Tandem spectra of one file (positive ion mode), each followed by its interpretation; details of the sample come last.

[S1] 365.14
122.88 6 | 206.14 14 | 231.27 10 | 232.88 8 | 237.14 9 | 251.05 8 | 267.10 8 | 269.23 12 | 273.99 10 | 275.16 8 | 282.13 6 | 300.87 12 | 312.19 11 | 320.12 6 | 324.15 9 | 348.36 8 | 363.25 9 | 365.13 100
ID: Ion formula probably C20H22NaO5+. This ion alone may not settle the call. RT 114 s.

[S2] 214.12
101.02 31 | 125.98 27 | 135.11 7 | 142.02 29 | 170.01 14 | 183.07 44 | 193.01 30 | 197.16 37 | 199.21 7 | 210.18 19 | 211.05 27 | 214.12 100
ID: The ion is C12H17NNaO+. This ion alone may not settle the call. RT 281 s.

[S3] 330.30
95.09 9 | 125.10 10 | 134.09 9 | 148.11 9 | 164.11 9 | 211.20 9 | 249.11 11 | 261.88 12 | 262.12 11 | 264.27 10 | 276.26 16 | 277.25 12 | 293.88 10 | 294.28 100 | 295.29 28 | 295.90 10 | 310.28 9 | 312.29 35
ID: Ion formula probably C19H40NO3+. A better scan would help confirm this. RT 327 s.

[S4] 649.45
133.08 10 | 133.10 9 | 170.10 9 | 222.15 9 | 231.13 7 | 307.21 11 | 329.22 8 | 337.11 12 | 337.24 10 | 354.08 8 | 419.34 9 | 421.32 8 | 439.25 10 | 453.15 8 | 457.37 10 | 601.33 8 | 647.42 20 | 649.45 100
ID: Ion formula probably C32H66NaO11+. This ion alone may not settle the call. RT 420 s.

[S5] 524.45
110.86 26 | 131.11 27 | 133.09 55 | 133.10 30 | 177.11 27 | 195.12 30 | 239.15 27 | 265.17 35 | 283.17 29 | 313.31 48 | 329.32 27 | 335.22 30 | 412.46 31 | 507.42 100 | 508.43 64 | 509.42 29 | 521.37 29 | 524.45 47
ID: Ion formula probably C28H62NO7+. RT 503 s.

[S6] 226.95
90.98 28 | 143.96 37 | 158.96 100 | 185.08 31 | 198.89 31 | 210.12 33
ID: Reads as inorganic or metal-containing ion. RT 550 s.

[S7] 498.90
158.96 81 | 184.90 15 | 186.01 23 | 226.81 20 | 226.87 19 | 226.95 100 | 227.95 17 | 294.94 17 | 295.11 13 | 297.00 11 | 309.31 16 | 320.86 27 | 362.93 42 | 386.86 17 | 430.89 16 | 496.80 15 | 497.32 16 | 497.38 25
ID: Reads as inorganic or metal-containing ion. RT 561 s.

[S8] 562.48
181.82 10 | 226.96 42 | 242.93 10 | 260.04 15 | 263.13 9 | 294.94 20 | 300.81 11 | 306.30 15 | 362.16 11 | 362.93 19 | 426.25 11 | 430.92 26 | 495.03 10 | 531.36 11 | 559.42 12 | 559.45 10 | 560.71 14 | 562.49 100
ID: Ion formula probably C33H65NNaO4+. This ion alone may not settle the call. RT 591 s.

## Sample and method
Species: Homo sapiens
MS platform: maXis
Preparation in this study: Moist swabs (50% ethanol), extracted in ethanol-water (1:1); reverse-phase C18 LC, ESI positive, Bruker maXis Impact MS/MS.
Material: skin swab
Clinical group: healthy
Extract: ethanol-water (1:1)
Method: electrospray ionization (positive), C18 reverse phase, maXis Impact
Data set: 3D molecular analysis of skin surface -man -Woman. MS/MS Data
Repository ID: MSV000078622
